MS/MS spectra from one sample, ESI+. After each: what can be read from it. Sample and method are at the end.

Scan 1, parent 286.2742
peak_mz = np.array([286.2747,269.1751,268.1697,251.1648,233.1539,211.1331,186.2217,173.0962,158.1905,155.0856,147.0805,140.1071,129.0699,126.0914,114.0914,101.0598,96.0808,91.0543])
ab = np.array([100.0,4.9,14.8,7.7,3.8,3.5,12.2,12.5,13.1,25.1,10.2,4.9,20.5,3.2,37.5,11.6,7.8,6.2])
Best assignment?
Ion C17H36NO2+, likely [M+H]+ of C17H35NO2; structure open. Retention time: 7.8 min.

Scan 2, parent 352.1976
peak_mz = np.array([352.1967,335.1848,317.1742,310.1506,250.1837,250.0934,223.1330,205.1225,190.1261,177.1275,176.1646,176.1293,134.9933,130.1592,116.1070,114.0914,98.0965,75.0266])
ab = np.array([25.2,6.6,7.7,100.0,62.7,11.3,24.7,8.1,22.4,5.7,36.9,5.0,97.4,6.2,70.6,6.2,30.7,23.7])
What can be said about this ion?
Losses from the precursor: C3H6 to 310.1506, C6H8O6 to 176.1646. Fragments with one fitting formula: 130.1592 C8H20N+, 116.1070 C6H14NO+, 114.0914 C6H12NO+, 98.0965 C6H12N+. Tentative formulas, best first: C16H34NO3S2+, score 0.27. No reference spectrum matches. Retention time: 7.8 min.

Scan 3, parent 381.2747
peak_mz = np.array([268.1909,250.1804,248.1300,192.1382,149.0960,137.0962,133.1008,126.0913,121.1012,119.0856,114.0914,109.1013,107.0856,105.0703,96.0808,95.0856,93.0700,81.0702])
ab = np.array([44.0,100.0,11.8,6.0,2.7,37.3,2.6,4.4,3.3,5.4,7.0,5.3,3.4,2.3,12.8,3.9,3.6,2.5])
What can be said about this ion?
Tentative formulas, best first: C21H37N2O4+, score 0.81. Top candidate: [M+H]+ of C21H36N2O4. If C21H37N2O4+: fragments: 268.1909 C15H26NO3+, 250.1804 C15H24NO2+, 192.1382 C12H18NO+, 137.0962 C9H13O+, 126.0913 C7H12NO+, 119.0856 C9H11+, 114.0914 C6H12NO+, 109.1013 C8H13+, 96.0808 C6H10N+. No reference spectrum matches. Retention time: 7.9 min.

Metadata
Source given for the study: environmental samples
MS platform: Q Exactive
Study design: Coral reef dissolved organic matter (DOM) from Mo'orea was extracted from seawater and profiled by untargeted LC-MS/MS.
Setting: coral reef, Mo'orea
Material: seawater DOM (PPL extract)
Method: Q Exactive LC-MS/MS, PPL extract
Study: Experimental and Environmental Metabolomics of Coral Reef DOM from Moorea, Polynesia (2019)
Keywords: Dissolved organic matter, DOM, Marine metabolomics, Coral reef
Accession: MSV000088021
